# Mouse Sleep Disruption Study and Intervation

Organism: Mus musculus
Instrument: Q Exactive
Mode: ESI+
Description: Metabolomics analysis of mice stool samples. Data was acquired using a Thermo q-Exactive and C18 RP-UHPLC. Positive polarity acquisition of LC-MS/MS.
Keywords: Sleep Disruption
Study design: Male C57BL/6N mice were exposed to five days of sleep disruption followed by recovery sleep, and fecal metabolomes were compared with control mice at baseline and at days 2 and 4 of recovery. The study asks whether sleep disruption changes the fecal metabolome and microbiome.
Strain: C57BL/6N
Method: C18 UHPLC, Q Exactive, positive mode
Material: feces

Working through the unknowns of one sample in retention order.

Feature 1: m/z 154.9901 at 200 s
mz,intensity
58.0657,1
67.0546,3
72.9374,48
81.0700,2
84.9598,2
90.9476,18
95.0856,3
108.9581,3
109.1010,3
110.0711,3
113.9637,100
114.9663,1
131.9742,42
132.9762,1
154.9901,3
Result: Reads as inorganic or metal-containing ion.

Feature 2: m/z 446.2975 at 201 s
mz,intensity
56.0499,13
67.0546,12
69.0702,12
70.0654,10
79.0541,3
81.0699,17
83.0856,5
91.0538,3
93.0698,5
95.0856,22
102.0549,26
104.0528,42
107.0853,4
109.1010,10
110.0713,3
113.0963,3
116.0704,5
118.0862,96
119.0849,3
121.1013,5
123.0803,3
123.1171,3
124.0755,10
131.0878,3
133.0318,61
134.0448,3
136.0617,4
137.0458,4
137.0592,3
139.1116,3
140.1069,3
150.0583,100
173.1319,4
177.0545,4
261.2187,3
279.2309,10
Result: By mass alone: 121.1013 C9H13+, 118.0862 C5H12NO2+, 116.0704 C5H10NO2+, 109.1010 C8H13+, 102.0549 C4H8NO2+, 95.0856 C7H11+, 93.0698 C7H9+, 81.0699 C6H9+, 70.0654 C4H8N+, 69.0702 C5H9+, 67.0546 C5H7+, 56.0499 C3H6N+. No confident formula. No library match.

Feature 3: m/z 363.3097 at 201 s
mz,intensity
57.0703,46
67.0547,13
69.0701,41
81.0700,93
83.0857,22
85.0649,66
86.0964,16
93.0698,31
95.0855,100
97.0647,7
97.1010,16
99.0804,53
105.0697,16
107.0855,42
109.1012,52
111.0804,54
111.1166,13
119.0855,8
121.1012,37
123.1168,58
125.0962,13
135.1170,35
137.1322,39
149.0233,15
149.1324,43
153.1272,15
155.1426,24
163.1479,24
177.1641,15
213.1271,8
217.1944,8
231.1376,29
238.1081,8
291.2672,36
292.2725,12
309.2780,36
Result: Neutral losses: 3 H2O to 309.2780. By mass alone: 163.1479 C12H19+, 149.1324 C11H17+, 137.1322 C10H17+, 135.1170 C10H15+, 123.1168 C9H15+, 121.1012 C9H13+, 119.0855 C9H11+, 111.1166 C8H15+, 109.1012 C8H13+, 107.0855 C8H11+, 105.0697 C8H9+, 97.1010 C7H13+, 95.0855 C7H11+, 93.0698 C7H9+, 86.0964 C5H12N+, 83.0857 C6H11+, 81.0700 C6H9+, 69.0701 C5H9+, 67.0547 C5H7+, 57.0703 C4H9+. Often a marker: 86.0964 (leucine or isoleucine immonium); isomers are possible. No confident formula. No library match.

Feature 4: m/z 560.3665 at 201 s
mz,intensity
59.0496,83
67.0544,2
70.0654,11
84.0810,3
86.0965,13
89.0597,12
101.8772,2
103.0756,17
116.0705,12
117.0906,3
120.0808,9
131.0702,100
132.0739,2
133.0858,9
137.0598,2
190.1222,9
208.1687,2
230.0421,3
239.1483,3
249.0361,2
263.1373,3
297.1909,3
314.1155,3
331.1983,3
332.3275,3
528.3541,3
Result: Best ion formula, uncertain: C25H54NO12+. This spectrum alone may not be enough to confirm it.
Ranked candidates for C25H50O12 [M+NH4]+: COCCOCCOCCOCCOCCOCCOCCOCCOCCOCC(=O)OC(C)(C)C 0.10; CC(C)(C)OC(=O)CCOCCOCCOCCOCCOCCOCCOCCOCCOCCO 0.08; COC(=O)CCOCCOCCOCCOCCOCCOCCOCCOCCOCCOC(C)C 0.03; something else 0.79
Assigned peaks: m/z 190.1222 C12H16NO+; m/z 133.0858 C6H13O3+; m/z 131.0702 C6H11O3+; m/z 103.0756 C5H11O2+; m/z 89.0597 C4H9O2+; m/z 59.0496 C3H7O+

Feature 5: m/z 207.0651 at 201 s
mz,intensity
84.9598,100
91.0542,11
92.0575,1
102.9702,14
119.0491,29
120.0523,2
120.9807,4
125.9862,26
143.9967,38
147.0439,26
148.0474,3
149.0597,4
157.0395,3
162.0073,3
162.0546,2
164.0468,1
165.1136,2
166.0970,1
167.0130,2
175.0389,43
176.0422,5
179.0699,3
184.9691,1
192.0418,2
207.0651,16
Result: Ion formula C11H11O4+; adduct and structure open. Some main peaks are unassigned, so the spectrum may be mixed.

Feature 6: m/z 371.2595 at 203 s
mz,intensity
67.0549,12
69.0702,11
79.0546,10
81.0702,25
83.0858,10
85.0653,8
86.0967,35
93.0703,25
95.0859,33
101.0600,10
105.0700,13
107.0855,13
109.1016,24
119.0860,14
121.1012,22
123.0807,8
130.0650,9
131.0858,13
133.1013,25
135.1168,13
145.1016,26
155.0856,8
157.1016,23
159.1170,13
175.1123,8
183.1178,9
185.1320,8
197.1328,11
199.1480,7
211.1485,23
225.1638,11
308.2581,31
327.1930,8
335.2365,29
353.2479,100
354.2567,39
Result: Neutral losses: H2O to 353.2479. By mass alone: 159.1170 C12H15+, 157.1016 C12H13+, 155.0856 C12H11+, 145.1016 C11H13+, 135.1168 C10H15+, 133.1013 C10H13+, 131.0858 C10H11+, 130.0650 C9H8N+, 121.1012 C9H13+, 119.0860 C9H11+, 109.1016 C8H13+, 107.0855 C8H11+, 105.0700 C8H9+, 95.0859 C7H11+, 93.0703 C7H9+, 86.0967 C5H12N+, 85.0653 C5H9O+, 83.0858 C6H11+, 81.0702 C6H9+, 79.0546 C6H7+, 69.0702 C5H9+, 67.0549 C5H7+. Often a marker: 86.0967 (leucine or isoleucine immonium); isomers are possible. No confident formula. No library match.

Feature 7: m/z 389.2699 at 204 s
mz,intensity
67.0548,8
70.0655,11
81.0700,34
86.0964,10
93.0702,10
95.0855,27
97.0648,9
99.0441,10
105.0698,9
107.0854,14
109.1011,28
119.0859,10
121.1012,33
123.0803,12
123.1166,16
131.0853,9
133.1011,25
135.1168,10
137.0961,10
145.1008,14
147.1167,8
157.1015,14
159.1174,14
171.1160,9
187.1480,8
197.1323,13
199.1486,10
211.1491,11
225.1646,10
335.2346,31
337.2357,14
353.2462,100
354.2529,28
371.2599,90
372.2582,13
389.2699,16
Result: Neutral losses: H2O to 371.2599. By mass alone: 159.1174 C12H15+, 157.1015 C12H13+, 147.1167 C11H15+, 145.1008 C11H13+, 135.1168 C10H15+, 133.1011 C10H13+, 131.0853 C10H11+, 123.1166 C9H15+, 121.1012 C9H13+, 119.0859 C9H11+, 109.1011 C8H13+, 107.0854 C8H11+, 105.0698 C8H9+, 95.0855 C7H11+, 93.0702 C7H9+, 86.0964 C5H12N+, 81.0700 C6H9+, 70.0655 C4H8N+, 67.0548 C5H7+. No confident formula. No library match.

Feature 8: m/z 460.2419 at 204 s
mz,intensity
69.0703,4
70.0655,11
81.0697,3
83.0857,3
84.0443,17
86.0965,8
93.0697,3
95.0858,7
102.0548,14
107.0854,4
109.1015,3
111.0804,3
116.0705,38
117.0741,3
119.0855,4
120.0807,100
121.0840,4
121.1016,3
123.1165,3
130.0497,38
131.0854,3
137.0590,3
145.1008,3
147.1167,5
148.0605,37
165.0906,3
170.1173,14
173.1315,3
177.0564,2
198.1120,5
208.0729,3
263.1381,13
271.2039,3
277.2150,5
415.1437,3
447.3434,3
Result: By mass alone: 147.1167 C11H15+, 130.0497 C5H8NO3+, 120.0807 C8H10N+, 116.0705 C5H10NO2+, 102.0548 C4H8NO2+, 95.0858 C7H11+, 86.0965 C5H12N+, 84.0443 C4H6NO+, 70.0655 C4H8N+. Often a marker: 120.0807 (phenylalanine immonium), 84.0443 (glutamate or glutamine fragment); isomers are possible. No confident formula. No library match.

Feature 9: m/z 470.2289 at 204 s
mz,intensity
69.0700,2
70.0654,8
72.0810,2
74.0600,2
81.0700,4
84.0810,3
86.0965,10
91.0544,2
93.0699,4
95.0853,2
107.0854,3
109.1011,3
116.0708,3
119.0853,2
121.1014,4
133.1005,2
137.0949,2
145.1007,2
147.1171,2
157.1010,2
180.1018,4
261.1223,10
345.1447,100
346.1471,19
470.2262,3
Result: By mass alone: 86.0965 C5H12N+, 70.0654 C4H8N+. No confident formula. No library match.

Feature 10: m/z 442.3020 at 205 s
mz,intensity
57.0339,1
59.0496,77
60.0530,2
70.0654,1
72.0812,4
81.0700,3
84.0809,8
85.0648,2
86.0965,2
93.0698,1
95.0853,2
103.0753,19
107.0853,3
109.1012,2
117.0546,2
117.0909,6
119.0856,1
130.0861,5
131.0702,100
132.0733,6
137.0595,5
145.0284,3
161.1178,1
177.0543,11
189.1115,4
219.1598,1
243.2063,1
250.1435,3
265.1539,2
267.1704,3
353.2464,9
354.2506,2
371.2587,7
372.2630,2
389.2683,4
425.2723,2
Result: Best ion formula, uncertain: C20H44NO9+.
Assigned peaks: m/z 189.1115 C9H17O4+; m/z 177.0543 C10H9O3+; m/z 137.0595 C8H9O2+; m/z 131.0702 C6H11O3+; m/z 117.0909 C6H13O2+; m/z 103.0753 C5H11O2+; m/z 59.0496 C3H7O+

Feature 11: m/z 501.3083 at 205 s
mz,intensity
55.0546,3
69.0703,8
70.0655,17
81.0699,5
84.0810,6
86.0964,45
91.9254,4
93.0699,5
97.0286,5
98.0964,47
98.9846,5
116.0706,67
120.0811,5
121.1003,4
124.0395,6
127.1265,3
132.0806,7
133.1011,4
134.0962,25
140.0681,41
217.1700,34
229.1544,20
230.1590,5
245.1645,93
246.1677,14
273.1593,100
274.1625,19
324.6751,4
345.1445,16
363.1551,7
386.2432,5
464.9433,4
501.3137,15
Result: By mass alone: 134.0962 C9H12N+, 132.0806 C9H10N+, 116.0706 C5H10NO2+, 98.0964 C6H12N+, 86.0964 C5H12N+, 84.0810 C5H10N+, 81.0699 C6H9+, 70.0655 C4H8N+, 69.0703 C5H9+. Often a marker: 86.0964 (leucine or isoleucine immonium), 70.0655 (proline immonium); isomers are possible. No confident formula. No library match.

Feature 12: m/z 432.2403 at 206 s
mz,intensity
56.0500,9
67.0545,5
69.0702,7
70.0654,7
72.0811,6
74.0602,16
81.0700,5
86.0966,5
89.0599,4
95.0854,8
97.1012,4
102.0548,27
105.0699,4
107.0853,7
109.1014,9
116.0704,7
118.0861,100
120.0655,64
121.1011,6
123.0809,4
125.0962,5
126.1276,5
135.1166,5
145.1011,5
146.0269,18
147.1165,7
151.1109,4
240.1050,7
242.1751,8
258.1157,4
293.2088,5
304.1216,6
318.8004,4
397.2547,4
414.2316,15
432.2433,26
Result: Best ion formula, uncertain: C21H38NO6S+. A better scan would help confirm this.
Assigned peaks: m/z 432.2433 C21H38NO6S+ (precursor); m/z 414.2316 C21H36NO5S+; m/z 304.1216 C13H22NO5S+; m/z 293.2088 C18H29O3+; m/z 258.1157 C12H20NO3S+; m/z 242.1751 C13H24NO3+; m/z 240.1050 C12H18NO2S+; m/z 151.1109 C10H15O+; m/z 147.1165 C11H15+; m/z 146.0269 C5H8NO2S+; m/z 145.1011 C11H13+; m/z 135.1166 C10H15+; m/z 126.1276 C8H16N+; m/z 125.0962 C8H13O+; m/z 123.0809 C8H11O+; m/z 121.1011 C9H13+; m/z 120.0655 C4H10NO3+; m/z 118.0861 C5H12NO2+; m/z 116.0704 C5H10NO2+; m/z 109.1014 C8H13+; m/z 107.0853 C8H11+; m/z 105.0699 C8H9+; m/z 102.0548 C4H8NO2+; m/z 97.1012 C7H13+; m/z 95.0854 C7H11+; m/z 86.0966 C5H12N+; m/z 81.0700 C6H9+; m/z 74.0602 C3H8NO+; m/z 72.0811 C4H10N+; m/z 70.0654 C4H8N+; m/z 69.0702 C5H9+; m/z 67.0545 C5H7+; m/z 56.0500 C3H6N+

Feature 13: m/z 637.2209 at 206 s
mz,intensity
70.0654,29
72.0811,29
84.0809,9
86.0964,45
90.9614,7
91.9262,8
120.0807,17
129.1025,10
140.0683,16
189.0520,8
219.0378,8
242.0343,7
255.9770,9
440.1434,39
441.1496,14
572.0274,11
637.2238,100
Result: By mass alone: 120.0807 C8H10N+, 86.0964 C5H12N+, 84.0809 C5H10N+, 72.0811 C4H10N+, 70.0654 C4H8N+. Often a marker: 120.0807 (phenylalanine immonium), 86.0964 (leucine or isoleucine immonium), 84.0809 (lysine or pipecolate immonium); isomers are possible. No confident formula. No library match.

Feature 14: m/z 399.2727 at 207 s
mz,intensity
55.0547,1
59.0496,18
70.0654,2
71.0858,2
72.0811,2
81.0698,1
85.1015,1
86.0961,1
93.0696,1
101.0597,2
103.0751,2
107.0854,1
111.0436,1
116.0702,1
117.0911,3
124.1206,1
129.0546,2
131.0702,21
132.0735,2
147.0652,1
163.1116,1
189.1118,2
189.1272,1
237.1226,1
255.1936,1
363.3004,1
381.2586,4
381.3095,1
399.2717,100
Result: Best ion formula, uncertain: C22H39O6+. This ion alone may not settle the call.
Assigned peaks: m/z 399.2717 C22H39O6+ (precursor); m/z 189.1118 C9H17O4+; m/z 131.0702 C6H11O3+; m/z 129.0546 C6H9O3+; m/z 117.0911 C6H13O2+; m/z 111.0436 C6H7O2+; m/z 103.0751 C5H11O2+; m/z 101.0597 C5H9O2+; m/z 85.1015 C6H13+; m/z 71.0858 C5H11+; m/z 59.0496 C3H7O+

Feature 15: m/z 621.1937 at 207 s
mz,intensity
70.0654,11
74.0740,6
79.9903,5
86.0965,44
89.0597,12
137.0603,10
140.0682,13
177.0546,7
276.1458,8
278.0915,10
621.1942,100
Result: By mass alone: 89.0597 C4H9O2+, 86.0965 C5H12N+, 70.0654 C4H8N+. Often a marker: 89.0597 (polyethylene glycol unit), 86.0965 (leucine or isoleucine immonium), 70.0654 (proline immonium); isomers are possible. No confident formula. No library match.

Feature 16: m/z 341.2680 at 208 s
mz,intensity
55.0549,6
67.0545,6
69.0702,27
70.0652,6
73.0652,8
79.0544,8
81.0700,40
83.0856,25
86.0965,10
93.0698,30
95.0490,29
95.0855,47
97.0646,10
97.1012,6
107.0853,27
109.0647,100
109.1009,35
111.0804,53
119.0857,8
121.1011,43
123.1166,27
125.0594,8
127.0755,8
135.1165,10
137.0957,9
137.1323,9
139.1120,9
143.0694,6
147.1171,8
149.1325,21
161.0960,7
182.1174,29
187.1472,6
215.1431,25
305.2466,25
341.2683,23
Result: Neutral losses: 2 H2O to 305.2466. By mass alone: 149.1325 C11H17+, 137.1323 C10H17+, 135.1165 C10H15+, 123.1166 C9H15+, 121.1011 C9H13+, 119.0857 C9H11+, 109.1009 C8H13+, 107.0853 C8H11+, 97.1012 C7H13+, 95.0855 C7H11+, 93.0698 C7H9+, 86.0965 C5H12N+, 83.0856 C6H11+, 81.0700 C6H9+, 79.0544 C6H7+, 73.0652 C4H9O+, 70.0652 C4H8N+, 69.0702 C5H9+, 67.0545 C5H7+, 55.0549 C4H7+. No confident formula. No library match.
